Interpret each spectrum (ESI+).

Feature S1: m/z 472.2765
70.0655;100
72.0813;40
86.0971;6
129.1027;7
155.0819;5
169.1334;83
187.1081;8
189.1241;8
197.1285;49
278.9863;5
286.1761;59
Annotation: C21H38N5O7+; most likely C21H37N5O7 as [M+H]+. No structure assigned. (p = 0.83). Elutes at 0.9 min.
Annotated peaks: 70.0655 C4H8N+ | 72.0813 C4H10N+ | 86.0971 C5H12N+ | 129.1027 C6H13N2O+ | 155.0819 C7H11N2O2+ | 169.1334 C9H17N2O+ | 187.1081 C8H15N2O3+ | 189.1241 C8H17N2O3+ | 197.1285 C10H17N2O2+ | 286.1761 C13H24N3O4+

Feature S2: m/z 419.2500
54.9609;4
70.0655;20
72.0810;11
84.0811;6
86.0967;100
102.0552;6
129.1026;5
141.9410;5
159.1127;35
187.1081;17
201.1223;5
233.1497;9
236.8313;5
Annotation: C18H35N4O7+; most likely C18H34N4O7 as [M+H]+. No structure assigned. This scan alone may not settle the call. (p = 0.91). Elutes at 0.9 min.
Annotated peaks: 70.0655 C4H8N+ | 72.0810 C4H10N+ | 84.0811 C5H10N+ | 86.0967 C5H12N+ | 102.0552 C4H8NO2+ | 129.1026 C6H13N2O+ | 159.1127 C7H15N2O2+ | 187.1081 C8H15N2O3+ | 233.1497 C10H21N2O4+

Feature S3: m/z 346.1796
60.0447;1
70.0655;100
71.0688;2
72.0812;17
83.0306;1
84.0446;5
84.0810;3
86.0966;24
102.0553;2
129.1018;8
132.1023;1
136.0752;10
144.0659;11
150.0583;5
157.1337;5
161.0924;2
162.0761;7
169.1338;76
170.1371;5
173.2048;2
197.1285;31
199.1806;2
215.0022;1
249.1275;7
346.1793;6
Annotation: Likely Pro-Val-Met, CSCCC(NC(=O)C(NC(=O)C1CCCN1)C(C)C)C(=O)O or a close isomer (C15H27N3O4S, [M+H]+). Class: Carboxylic acids and derivatives. (p = 0.72). Elutes at 1.0 min.
Ranked candidates for C15H27N3O4S [M+H]+: 72% Pro-Val-Met, CSCCC(NC(=O)C(NC(=O)C1CCCN1)C(C)C)C(=O)O | 28% something else
Annotated peaks: 70.0655 C4H8N+ | 72.0812 C4H10N+ | 84.0446 C4H6NO+ | 86.0966 C5H12N+ | 129.1018 C6H13N2O+ | 136.0752 C8H10NO+ | 144.0659 C6H10NO3+ | 150.0583 C5H12NO2S+ | 157.1337 C8H17N2O+ | 162.0761 C6H12NO4+ | 169.1338 C9H17N2O+ | 197.1285 C10H17N2O2+ | 249.1275 C10H21N2O3S+ (C5H7NO lost) | 346.1793 C15H28N3O4S+ precursor

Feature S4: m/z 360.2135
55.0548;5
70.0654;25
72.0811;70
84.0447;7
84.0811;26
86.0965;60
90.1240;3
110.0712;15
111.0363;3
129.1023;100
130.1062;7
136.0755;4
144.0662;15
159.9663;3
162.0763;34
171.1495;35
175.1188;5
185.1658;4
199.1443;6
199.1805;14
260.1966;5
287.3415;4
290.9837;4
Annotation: [M+H]+ of C16H29N3O6; a weak lead is Val-Ile-Glu, CCC(C)C(NC(=O)C(N)C(C)C)C(=O)NC(CCC(=O)O)C(=O)O or something close to it. (p = 0.51). Elutes at 1.0 min.
Annotated peaks: 55.0548 C4H7+ | 70.0654 C4H8N+ | 72.0811 C4H10N+ | 84.0447 C4H6NO+ | 84.0811 C5H10N+ | 86.0965 C5H12N+ | 110.0712 C5H8N3+ | 129.1023 C6H13N2O+ | 144.0662 C6H10NO3+ | 162.0763 C6H12NO4+ | 171.1495 C9H19N2O+ | 199.1443 C10H19N2O2+ | 199.1805 C11H23N2O+ | 260.1966 C12H26N3O3+

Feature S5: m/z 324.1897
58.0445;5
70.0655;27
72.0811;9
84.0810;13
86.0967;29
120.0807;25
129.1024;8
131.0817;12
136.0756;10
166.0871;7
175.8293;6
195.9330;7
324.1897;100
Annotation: Ion formula probably C14H27N3NaO4+. May be an in-source fragment. (p = 0.89). Elutes at 1.1 min.
Annotated peaks: 70.0655 C4H8N+ | 72.0811 C4H10N+ | 84.0810 C5H10N+ | 86.0967 C5H12N+ | 120.0807 C8H10N+ | 129.1024 C6H13N2O+ | 131.0817 C5H11N2O2+ | 136.0756 C8H10NO+ | 166.0871 C9H12NO2+ | 324.1897 C14H27N3NaO4+ precursor

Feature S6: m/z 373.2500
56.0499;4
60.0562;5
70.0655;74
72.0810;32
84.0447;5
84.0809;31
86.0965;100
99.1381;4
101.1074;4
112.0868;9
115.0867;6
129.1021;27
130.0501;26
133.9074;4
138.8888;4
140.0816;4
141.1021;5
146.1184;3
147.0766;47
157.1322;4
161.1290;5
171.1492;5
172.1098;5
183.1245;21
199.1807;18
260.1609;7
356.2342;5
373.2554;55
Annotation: By mass alone: 147.0766 C5H11N2O3+, 130.0501 C5H8NO3+, 115.0867 C5H11N2O+, 112.0868 C5H10N3+, 86.0965 C5H12N+, 84.0809 C5H10N+, 84.0447 C4H6NO+, 72.0810 C4H10N+, 70.0655 C4H8N+. Commonly read as 86.0965 (leucine or isoleucine immonium), 84.0809 (lysine or pipecolate immonium), 70.0655 (proline immonium), though other structures fit. No formula scored well. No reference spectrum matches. Elutes at 0.9 min.

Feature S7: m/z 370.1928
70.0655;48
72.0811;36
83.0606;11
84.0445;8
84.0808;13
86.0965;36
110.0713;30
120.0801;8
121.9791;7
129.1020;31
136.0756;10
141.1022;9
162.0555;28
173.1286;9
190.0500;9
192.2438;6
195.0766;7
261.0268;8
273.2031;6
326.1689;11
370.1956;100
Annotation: Ion formula probably C15H29N3NaO6+. Another ion of the same compound would help confirm this. (p = 0.55). Elutes at 1.0 min.
Annotated peaks: 70.0655 C4H8N+ | 72.0811 C4H10N+ | 83.0606 C4H7N2+ | 84.0445 C4H6NO+ | 84.0808 C5H10N+ | 86.0965 C5H12N+ | 110.0713 C5H8N3+ | 120.0801 C8H10N+ | 129.1020 C6H13N2O+ | 136.0756 C8H10NO+ | 141.1022 C7H13N2O+ | 162.0555 C9H8NO2+ | 173.1286 C8H17N2O2+ | 190.0500 C10H8NO3+ | 195.0766 C9H11N2O3+ | 326.1689 C13H25N3NaO5+ (C2H4O lost) | 370.1956 C15H29N3NaO6+ precursor

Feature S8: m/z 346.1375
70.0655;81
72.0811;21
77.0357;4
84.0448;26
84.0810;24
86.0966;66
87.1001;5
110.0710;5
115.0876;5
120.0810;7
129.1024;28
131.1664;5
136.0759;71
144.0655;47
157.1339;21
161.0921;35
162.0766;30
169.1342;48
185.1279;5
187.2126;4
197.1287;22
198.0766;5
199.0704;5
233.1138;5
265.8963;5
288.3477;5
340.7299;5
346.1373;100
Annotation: C15H21N3NaO5+; most likely C15H21N3O5 as [M+Na]+. No structure assigned. This scan alone may not settle the call. (p = 0.84). Elutes at 0.9 min.
Ranked candidates for C15H21N3O5 [M+Na]+: 11% Ser-Ala-Phe, CC(NC(=O)C(N)CO)C(=O)NC(Cc1ccccc1)C(=O)O | 4% Ala-Ser-Phe, CC(N)C(=O)NC(CO)C(=O)NC(Cc1ccccc1)C(=O)O | 85% something else
Annotated peaks: 70.0655 C4H8N+ | 72.0811 C4H10N+ | 84.0448 C4H6NO+ | 84.0810 C5H10N+ | 86.0966 C5H12N+ | 110.0710 C5H8N3+ | 115.0876 C5H11N2O+ | 120.0810 C8H10N+ | 129.1024 C6H13N2O+ | 136.0759 C8H10NO+ | 144.0655 C6H10NO3+ | 157.1339 C8H17N2O+ | 161.0921 C6H13N2O3+ | 162.0766 C6H12NO4+ | 169.1342 C9H17N2O+ | 185.1279 C9H17N2O2+ | 197.1287 C10H17N2O2+ | 198.0766 C9H12NO4+ | 233.1138 C9H17N2O5+ | 346.1373 C15H21N3NaO5+ precursor

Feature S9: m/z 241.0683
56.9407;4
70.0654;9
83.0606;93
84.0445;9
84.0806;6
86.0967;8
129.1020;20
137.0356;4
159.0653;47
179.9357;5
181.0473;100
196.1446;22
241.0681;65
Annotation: Neutral losses: C2H4O2 to 181.0473. By mass alone: 84.0445 C4H6NO+, 83.0606 C4H7N2+, 70.0654 C4H8N+. No formula scored well. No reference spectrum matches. Elutes at 0.9 min.

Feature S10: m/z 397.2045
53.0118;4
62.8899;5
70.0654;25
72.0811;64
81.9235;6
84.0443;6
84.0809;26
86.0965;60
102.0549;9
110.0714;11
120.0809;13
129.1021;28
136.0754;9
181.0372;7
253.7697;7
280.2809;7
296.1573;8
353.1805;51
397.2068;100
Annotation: Ion formula probably C16H30N4NaO6+. (p = 0.62). Elutes at 1.0 min.
Annotated peaks: 70.0654 C4H8N+ | 72.0811 C4H10N+ | 84.0443 C4H6NO+ | 84.0809 C5H10N+ | 86.0965 C5H12N+ | 102.0549 C4H8NO2+ | 110.0714 C5H8N3+ | 120.0809 C8H10N+ | 129.1021 C6H13N2O+ | 136.0754 C8H10NO+ | 296.1573 C12H23N3NaO4+ | 353.1805 C14H26N4NaO5+ (C2H4O lost) | 397.2068 C16H30N4NaO6+ precursor

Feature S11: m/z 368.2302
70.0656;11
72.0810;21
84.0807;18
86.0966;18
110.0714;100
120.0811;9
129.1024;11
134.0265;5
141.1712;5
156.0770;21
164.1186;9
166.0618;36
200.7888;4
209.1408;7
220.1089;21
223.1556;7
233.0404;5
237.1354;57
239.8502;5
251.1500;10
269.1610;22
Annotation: [M+H]+ of C17H29N5O4; a weak lead is CC(C)CC(NC(=O)C(Cc1cnc[nH]1)NC(=O)C(N)C(C)C)C(=O)O or something close to it. (p = 0.52). Elutes at 1.0 min.
Ranked candidates for C17H29N5O4 [M+H]+: 12% CCC(C)C(NC(=O)C(Cc1cnc[nH]1)NC(=O)C(N)C(C)C)C(=O)O | 12% CC(C)CC(NC(=O)C(Cc1cnc[nH]1)NC(=O)C(N)C(C)C)C(=O)O | 76% something else
Annotated peaks: 70.0656 C4H8N+ | 72.0810 C4H10N+ | 84.0807 C5H10N+ | 86.0966 C5H12N+ | 110.0714 C5H8N3+ | 120.0811 C8H10N+ | 129.1024 C6H13N2O+ | 156.0770 C6H10N3O2+ | 164.1186 C9H14N3+ | 166.0618 C7H8N3O2+ | 220.1089 C11H14N3O2+ | 223.1556 C11H19N4O+ | 237.1354 C11H17N4O2+ | 251.1500 C12H19N4O2+ | 269.1610 C12H21N4O3+ (C5H9NO lost)

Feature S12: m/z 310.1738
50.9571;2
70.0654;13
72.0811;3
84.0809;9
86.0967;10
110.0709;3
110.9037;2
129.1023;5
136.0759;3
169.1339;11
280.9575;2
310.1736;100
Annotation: Ion formula probably C13H25N3NaO4+. Another ion of the same compound would help confirm this. (p = 0.87). Elutes at 1.1 min.
Annotated peaks: 70.0654 C4H8N+ | 72.0811 C4H10N+ | 84.0809 C5H10N+ | 86.0967 C5H12N+ | 110.0709 C5H8N3+ | 129.1023 C6H13N2O+ | 136.0759 C8H10NO+ | 169.1339 C9H17N2O+ | 310.1736 C13H25N3NaO4+ precursor

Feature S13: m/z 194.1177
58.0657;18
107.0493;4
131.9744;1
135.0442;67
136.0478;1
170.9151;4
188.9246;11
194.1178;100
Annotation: [M]+ of C11H16NO2; best candidate, uncertain: (4-carboxyphenyl)methyl-trimethylazanium, C[N+](C)(C)Cc1ccc(C(=O)O)cc1. (p = 0.57). Elutes at 1.0 min.
Ranked candidates for C11H16NO2 [M]+: 57% (4-carboxyphenyl)methyl-trimethylazanium, C[N+](C)(C)Cc1ccc(C(=O)O)cc1 | 6% (3-carboxyphenyl)methyl-trimethylazanium, C[N+](C)(C)Cc1cccc(C(=O)O)c1 | 37% something else
Annotated peaks: 58.0657 C3H8N+ | 107.0493 C7H7O+ (C4H9NO lost) | 135.0442 C8H7O2+ (C3H9N lost) | 194.1178 C11H16NO2+ precursor

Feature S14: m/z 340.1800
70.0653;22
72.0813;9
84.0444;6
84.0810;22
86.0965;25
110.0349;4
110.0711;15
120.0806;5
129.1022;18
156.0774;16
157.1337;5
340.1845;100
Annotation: Tentative formulas, best first: C15H26N5O2S+, score 0.60. Top candidate: [M+H]+ of C15H25N5O2S. If C15H26N5O2S+: assigned ions: 157.1337 C8H17N2O+, 156.0774 C6H10N3O2+, 129.1022 C6H13N2O+, 120.0806 C8H10N+, 110.0711 C5H8N3+, 110.0349 C4H4N3O+, 86.0965 C5H12N+, 84.0810 C5H10N+, 84.0444 C4H6NO+, 72.0813 C4H10N+, 70.0653 C4H8N+. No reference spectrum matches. Elutes at 0.9 min.

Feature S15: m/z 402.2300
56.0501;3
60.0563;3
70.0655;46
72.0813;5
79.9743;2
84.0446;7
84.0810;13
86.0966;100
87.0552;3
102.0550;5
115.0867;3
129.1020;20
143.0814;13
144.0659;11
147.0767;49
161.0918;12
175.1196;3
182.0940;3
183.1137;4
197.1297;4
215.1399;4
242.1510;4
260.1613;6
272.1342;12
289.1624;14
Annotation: By mass alone: 161.0918 C6H13N2O3+, 147.0767 C5H11N2O3+, 144.0659 C6H10NO3+, 143.0814 C6H11N2O2+, 86.0966 C5H12N+, 84.0810 C5H10N+, 84.0446 C4H6NO+, 70.0655 C4H8N+. Commonly read as 86.0966 (leucine or isoleucine immonium), 70.0655 (proline immonium), though other structures fit. No formula scored well. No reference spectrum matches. Elutes at 1.0 min.

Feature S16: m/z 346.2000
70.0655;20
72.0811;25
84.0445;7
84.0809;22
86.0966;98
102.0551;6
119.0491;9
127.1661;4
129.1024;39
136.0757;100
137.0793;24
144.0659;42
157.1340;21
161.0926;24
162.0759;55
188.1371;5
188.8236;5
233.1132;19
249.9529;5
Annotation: By mass alone: 157.1340 C8H17N2O+, 144.0659 C6H10NO3+, 136.0757 C8H10NO+, 129.1024 C6H13N2O+, 102.0551 C4H8NO2+, 86.0966 C5H12N+, 84.0809 C5H10N+, 84.0445 C4H6NO+, 72.0811 C4H10N+, 70.0655 C4H8N+. Commonly read as 136.0757 (tyrosine immonium), 86.0966 (leucine or isoleucine immonium), 84.0809 (lysine or pipecolate immonium), though other structures fit. Tentative formulas, best first: C20H28NO4+, score 0.21. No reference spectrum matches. Elutes at 0.9 min.

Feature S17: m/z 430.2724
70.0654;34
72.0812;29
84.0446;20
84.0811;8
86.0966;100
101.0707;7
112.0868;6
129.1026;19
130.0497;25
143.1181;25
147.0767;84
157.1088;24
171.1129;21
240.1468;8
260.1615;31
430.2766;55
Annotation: By mass alone: 171.1129 C8H15N2O2+, 147.0767 C5H11N2O3+, 143.1181 C7H15N2O+, 130.0497 C5H8NO3+, 129.1026 C6H13N2O+, 112.0868 C5H10N3+, 101.0707 C4H9N2O+, 86.0966 C5H12N+, 84.0811 C5H10N+, 84.0446 C4H6NO+, 72.0812 C4H10N+, 70.0654 C4H8N+. Commonly read as 86.0966 (leucine or isoleucine immonium), 84.0446 (glutamate or glutamine fragment), 70.0654 (proline immonium), though other structures fit. No formula scored well. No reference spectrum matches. Elutes at 0.9 min.

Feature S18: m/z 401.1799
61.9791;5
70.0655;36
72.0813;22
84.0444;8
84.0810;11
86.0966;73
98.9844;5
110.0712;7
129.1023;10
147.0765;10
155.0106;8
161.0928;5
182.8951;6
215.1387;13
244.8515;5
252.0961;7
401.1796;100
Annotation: By mass alone: 147.0765 C5H11N2O3+, 129.1023 C6H13N2O+, 110.0712 C5H8N3+, 86.0966 C5H12N+, 84.0810 C5H10N+, 84.0444 C4H6NO+, 72.0813 C4H10N+, 70.0655 C4H8N+. Commonly read as 86.0966 (leucine or isoleucine immonium), 84.0810 (lysine or pipecolate immonium), 70.0655 (proline immonium), though other structures fit. No formula scored well. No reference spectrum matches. Elutes at 1.0 min.

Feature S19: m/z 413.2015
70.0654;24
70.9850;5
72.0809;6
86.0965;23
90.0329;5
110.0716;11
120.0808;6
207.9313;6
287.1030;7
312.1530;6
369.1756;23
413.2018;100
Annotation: Ion formula probably C16H30N4NaO7+. (p = 0.70). Elutes at 1.0 min.
Annotated peaks: 70.0654 C4H8N+ | 72.0809 C4H10N+ | 86.0965 C5H12N+ | 110.0716 C5H8N3+ | 120.0808 C8H10N+ | 312.1530 C12H23N3NaO5+ | 413.2018 C16H30N4NaO7+ precursor

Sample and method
Organism: Mus musculus
Acquired on: Q Exactive
Extract: methanol-water (1:1)
Material: stomach
Method: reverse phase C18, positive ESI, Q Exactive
Project: ABX 3D Mouse Plates 1-16
Tags: 3DMouse
